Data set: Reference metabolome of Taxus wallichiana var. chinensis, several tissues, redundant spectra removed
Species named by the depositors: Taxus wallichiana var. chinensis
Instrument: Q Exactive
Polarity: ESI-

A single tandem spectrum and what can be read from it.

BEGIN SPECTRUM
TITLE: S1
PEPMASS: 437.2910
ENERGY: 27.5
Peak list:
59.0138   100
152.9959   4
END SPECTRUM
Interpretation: Best ion formula, uncertain: C25H41O6-. Estimated probability 0.57.
Assigned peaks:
59.0138 C2H3O2-
